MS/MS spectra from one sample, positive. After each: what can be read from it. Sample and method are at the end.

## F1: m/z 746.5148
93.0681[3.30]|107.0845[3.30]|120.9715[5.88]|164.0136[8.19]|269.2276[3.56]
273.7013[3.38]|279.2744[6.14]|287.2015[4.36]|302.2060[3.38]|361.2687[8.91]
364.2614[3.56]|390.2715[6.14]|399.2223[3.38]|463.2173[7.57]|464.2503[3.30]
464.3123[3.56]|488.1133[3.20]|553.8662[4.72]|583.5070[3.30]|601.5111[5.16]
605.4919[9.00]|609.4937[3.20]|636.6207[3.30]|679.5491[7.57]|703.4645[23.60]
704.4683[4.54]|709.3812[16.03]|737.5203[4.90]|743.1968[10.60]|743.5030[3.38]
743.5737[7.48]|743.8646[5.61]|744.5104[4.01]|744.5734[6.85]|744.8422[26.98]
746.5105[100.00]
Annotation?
Ion formula probably C41H74NNaO7P+. Elutes at 845 s.

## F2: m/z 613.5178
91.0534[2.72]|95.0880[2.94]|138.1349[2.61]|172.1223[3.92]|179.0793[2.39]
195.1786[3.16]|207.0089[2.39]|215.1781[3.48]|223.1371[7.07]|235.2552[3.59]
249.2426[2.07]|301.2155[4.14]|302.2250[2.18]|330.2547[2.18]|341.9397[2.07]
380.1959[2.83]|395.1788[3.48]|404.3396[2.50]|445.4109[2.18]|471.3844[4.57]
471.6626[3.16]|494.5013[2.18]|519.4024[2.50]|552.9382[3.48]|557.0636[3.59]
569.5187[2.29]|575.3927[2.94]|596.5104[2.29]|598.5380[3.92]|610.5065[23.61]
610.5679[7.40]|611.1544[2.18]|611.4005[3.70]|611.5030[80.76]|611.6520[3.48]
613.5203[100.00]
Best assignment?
Ion formula probably C40H69O4+. A better scan would help confirm this. Elutes at 846 s.

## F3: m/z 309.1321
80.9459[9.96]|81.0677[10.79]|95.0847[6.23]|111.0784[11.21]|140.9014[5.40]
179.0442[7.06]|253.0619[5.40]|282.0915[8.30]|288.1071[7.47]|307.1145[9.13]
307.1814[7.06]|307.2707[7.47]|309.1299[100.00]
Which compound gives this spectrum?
Ion formula probably C14H22NaO6+. Elutes at 843 s.

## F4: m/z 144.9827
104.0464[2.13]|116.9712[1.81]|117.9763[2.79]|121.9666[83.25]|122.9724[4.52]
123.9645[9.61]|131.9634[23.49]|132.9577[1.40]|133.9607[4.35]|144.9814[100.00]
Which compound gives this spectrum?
Likely inorganic or metal-containing ion. Confidence 0.80. Elutes at 845 s.

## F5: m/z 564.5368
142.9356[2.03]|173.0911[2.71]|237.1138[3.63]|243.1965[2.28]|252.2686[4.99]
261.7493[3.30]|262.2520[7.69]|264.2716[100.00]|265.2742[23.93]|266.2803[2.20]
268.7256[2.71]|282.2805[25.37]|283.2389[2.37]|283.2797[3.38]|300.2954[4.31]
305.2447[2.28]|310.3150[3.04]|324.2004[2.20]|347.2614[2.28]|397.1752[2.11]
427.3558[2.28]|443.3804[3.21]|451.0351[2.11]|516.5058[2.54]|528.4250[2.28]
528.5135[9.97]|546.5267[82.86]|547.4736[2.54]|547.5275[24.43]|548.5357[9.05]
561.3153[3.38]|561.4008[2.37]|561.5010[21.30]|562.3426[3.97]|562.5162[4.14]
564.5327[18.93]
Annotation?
The ion is C36H70NO3+. A better scan would help confirm this. Elutes at 839 s.

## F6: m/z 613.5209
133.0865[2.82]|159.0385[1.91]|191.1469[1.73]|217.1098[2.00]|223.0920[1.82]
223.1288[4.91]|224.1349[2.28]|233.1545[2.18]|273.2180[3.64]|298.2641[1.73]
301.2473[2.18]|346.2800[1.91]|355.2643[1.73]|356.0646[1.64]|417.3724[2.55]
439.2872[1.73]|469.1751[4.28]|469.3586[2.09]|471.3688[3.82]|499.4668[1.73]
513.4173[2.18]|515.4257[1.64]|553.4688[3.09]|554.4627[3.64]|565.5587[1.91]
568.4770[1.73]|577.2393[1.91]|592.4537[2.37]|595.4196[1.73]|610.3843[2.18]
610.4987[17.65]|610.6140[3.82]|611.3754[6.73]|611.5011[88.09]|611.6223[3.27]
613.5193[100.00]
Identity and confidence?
Ion formula probably C40H69O4+. A better scan would help confirm this. Elutes at 847 s.

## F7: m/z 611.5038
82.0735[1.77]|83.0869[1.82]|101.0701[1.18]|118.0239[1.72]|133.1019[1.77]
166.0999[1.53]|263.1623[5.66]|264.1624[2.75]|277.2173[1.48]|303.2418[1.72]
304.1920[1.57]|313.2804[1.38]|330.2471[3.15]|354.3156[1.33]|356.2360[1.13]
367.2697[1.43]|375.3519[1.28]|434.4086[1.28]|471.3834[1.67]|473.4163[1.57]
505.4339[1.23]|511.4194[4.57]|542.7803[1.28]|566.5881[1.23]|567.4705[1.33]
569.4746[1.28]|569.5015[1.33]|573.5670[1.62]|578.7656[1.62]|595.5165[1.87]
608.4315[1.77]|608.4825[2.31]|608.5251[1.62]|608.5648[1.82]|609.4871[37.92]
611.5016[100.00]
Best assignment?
Ion formula probably C40H67O4+. A better scan would help confirm this. Elutes at 835 s.

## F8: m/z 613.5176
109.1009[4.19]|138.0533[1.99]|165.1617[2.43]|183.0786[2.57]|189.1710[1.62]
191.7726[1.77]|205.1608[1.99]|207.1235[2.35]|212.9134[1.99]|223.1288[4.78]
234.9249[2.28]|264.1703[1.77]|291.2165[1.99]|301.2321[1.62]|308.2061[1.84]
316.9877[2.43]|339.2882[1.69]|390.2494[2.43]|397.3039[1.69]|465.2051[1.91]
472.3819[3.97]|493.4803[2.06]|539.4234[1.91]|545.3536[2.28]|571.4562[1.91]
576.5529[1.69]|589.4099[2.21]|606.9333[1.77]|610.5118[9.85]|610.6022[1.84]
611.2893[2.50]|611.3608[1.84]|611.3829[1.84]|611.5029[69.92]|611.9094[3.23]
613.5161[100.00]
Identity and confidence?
Ion formula probably C40H69O4+. A better scan would help confirm this. Elutes at 848 s.

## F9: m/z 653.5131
176.1197[0.54] = C12H16O+•|179.1072[0.75] = C11H15O2+|194.1279[0.96]|236.1398[0.79]|247.1688[3.78]
248.1770[0.74] = C16H24O2+•|275.1671[1.26]|289.1816[2.24] = C18H25O3+|303.1937[0.59]|344.2334[0.51]
346.2501[4.87]|347.2537[1.86]|348.2576[0.63]|586.5211[1.90]|587.5217[0.87]
615.5313[0.70]|650.4902[0.62]|651.4968[2.71]|653.5121[100.00] = C40H70NaO5+ precursor
Identity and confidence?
Ion formula probably C40H70NaO5+. This ion alone may not settle the call. Confidence 0.73. Elutes at 838 s.

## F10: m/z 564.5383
131.0858[2.72]|135.1149[3.47]|201.0874[2.81]|223.9827[2.53]|252.2701[6.65] = C17H34N+
253.2747[5.81]|258.1600[9.66]|262.2513[10.87] = C18H32N+|263.2618[3.56]|264.2703[100.00] = C18H34N+
265.2723[16.69]|270.2994[4.12]|275.2066[2.62]|280.2606[2.44]|282.2840[19.12]
284.2899[3.09]|289.1345[2.44]|295.2556[2.62]|300.2925[3.47]|382.2516[2.62]
393.1944[3.19]|502.3601[2.53]|504.4853[2.81]|515.3402[2.53]|528.5058[3.09]
543.4736[3.19]|546.5267[95.70] = C36H68NO2+ (H2O lost)|547.4539[3.84]|547.5314[30.47]|548.5264[6.65]
549.5333[2.62]|561.3630[6.19]|561.4358[2.72]|561.5012[12.46]|562.3198[2.81]
562.5112[6.56]
Identity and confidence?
A weak lead: Cer 36:2;O2, C36H69NO3, [M+H]+. Confidence 0.55. Elutes at 840 s.

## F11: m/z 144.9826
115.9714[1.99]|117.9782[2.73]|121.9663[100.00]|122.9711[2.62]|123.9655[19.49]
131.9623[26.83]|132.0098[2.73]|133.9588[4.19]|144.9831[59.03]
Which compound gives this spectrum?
Likely inorganic or metal-containing ion. Confidence 0.80. Elutes at 842 s.

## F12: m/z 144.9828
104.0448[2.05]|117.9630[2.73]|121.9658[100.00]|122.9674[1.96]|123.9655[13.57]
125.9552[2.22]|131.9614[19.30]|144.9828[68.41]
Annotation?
Likely inorganic or metal-containing ion. Confidence 0.80. Elutes at 843 s.

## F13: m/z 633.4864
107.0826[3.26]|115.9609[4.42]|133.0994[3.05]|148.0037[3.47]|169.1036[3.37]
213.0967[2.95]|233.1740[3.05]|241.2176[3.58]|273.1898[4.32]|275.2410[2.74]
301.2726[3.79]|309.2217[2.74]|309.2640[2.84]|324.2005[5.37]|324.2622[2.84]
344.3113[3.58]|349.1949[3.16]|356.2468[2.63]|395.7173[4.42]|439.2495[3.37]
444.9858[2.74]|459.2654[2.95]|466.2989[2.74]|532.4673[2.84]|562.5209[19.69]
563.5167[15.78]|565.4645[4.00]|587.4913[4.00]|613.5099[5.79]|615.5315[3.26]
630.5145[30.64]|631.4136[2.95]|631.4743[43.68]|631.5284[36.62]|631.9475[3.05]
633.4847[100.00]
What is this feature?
Not annotated. Elutes at 851 s.

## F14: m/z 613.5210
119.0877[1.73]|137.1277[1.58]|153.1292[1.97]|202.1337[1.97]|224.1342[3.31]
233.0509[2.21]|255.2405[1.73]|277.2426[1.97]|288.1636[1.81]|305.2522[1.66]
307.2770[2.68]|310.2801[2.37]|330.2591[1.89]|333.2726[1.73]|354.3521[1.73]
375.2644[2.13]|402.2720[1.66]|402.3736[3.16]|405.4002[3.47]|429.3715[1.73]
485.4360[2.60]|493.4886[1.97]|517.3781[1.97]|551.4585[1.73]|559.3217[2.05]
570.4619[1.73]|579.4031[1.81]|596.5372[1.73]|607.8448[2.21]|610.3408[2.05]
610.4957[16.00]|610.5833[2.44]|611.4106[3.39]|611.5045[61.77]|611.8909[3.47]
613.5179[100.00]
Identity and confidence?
Ion formula probably C40H69O4+. A better scan would help confirm this. Elutes at 850 s.

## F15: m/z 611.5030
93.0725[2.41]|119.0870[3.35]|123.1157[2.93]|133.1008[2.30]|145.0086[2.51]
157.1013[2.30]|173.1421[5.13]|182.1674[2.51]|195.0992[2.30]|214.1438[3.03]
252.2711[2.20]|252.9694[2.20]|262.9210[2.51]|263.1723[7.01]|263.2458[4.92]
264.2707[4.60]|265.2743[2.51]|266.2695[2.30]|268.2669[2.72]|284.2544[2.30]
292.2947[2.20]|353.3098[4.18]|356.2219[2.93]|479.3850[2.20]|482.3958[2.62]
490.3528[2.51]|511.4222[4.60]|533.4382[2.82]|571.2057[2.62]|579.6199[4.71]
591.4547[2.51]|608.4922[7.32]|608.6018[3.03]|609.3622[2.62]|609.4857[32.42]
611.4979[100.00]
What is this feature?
Low-mass fragments fit 157.1013 C12H13+, 133.1008 C10H13+. Elutes at 837 s.

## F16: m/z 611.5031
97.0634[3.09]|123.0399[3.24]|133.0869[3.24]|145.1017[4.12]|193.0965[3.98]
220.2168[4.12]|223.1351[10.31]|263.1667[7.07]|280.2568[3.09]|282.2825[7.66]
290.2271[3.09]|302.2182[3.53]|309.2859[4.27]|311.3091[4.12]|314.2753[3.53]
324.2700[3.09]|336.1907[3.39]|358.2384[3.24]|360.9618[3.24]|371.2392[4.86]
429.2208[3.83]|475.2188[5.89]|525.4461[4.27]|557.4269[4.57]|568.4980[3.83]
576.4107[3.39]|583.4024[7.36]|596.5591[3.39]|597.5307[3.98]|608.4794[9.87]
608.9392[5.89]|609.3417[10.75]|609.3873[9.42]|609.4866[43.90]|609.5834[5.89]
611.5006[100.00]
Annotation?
Ion formula probably C40H67O4+. A better scan would help confirm this. Elutes at 841 s.

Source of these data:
Species: Mus musculus
Instrument: maXis
Study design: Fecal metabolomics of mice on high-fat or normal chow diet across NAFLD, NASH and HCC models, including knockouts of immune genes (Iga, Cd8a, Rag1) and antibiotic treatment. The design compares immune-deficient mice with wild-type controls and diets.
Strain: C57Bl/6
Extract: ethanol-water (9:1)
Time: 11 months
Health: obese no IgA
Antibiotics: none
Material: feces
Genotype: Iga knockout
Method: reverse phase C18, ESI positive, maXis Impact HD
Treatment: high-fat diet
Data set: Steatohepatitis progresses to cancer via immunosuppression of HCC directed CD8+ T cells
